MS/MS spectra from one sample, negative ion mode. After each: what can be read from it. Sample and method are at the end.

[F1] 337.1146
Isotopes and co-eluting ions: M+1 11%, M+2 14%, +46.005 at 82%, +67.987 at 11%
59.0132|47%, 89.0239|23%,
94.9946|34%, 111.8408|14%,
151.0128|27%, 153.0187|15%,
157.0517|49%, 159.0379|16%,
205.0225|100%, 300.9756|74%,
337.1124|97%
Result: Ion formula probably C13H21O10-. A better scan would help confirm this. Some main peaks are unassigned, so the spectrum may be mixed. Elutes at 4.9 min. CE 40.

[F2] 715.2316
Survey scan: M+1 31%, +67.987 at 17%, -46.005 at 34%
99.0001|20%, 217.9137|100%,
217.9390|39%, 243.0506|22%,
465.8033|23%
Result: Ion formula probably C28H43O21-. Another ion of the same compound would help confirm this. Some main peaks are unassigned, so the spectrum may be mixed. Elutes at 4.9 min. CE 40.

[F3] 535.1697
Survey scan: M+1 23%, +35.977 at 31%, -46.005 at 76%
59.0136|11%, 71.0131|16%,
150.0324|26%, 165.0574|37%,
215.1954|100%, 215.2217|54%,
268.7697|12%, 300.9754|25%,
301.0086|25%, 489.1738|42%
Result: Ion formula probably C22H31O15-. A better scan would help confirm this. Some main peaks are unassigned, so the spectrum may be mixed. Elutes at 4.9 min. CE 40.

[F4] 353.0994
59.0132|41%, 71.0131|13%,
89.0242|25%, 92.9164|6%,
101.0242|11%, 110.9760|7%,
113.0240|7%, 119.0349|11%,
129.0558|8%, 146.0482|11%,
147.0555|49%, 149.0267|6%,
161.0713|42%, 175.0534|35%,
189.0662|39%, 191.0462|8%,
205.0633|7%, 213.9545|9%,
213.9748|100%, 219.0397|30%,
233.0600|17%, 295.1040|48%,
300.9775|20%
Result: Candidate ion formulas, none certain: C15H17N2O8- 0.70. Top candidate: [M-H]- of C15H18N2O8. If C15H17N2O8-: peaks explained: 219.0397 C10H7N2O4-, 189.0662 C10H9N2O2-, 161.0713 C9H9N2O-, 147.0555 C8H7N2O-, 119.0349 C4H7O4-, 113.0240 C5H5O3-, 101.0242 C4H5O3-, 89.0242 C3H5O3-, 71.0131 C3H3O2-, 59.0132 C2H3O2-. The spectrum may be mixed. Elutes at 4.9 min. CE 40.

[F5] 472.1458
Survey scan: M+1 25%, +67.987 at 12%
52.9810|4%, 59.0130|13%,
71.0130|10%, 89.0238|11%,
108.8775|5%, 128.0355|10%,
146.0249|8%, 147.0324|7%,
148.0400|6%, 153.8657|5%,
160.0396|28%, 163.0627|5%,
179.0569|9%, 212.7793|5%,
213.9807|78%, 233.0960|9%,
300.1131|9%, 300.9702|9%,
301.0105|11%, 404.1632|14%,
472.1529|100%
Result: No annotation. Elutes at 4.9 min. CE 40.

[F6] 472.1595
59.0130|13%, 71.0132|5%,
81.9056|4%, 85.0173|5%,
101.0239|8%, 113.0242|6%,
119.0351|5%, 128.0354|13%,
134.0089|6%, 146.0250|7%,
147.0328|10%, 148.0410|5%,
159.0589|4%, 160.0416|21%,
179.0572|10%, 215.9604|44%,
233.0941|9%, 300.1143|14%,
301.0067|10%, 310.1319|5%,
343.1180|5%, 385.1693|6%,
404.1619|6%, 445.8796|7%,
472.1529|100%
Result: Not annotated. The spectrum may be mixed. Elutes at 4.9 min. CE 40.

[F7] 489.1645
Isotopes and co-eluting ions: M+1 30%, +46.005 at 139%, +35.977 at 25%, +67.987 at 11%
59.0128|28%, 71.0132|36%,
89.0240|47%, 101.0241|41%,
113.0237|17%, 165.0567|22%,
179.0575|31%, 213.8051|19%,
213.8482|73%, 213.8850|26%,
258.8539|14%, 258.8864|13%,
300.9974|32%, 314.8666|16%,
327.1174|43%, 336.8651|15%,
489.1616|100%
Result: Losses from the precursor: C12H20O10 to 165.0567. Elutes at 4.9 min. CE 40.

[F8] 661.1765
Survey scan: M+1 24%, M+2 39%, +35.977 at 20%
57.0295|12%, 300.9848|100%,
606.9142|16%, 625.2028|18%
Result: Ion formula probably C25H38ClO18-. Another ion of the same compound would help confirm this. Elutes at 4.9 min. CE 40.

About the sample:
Species: Triticum aestivum
MS platform: Thermo Q Exactive HF-X Orbitrap
Study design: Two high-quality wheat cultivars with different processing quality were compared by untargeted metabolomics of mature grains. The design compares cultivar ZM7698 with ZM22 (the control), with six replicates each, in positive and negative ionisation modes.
Run details: extract: 80% methanol; method: negative polarity, C18; material: grain; strain: Zhengmai 7698; sample source: wheat grains
Dataset: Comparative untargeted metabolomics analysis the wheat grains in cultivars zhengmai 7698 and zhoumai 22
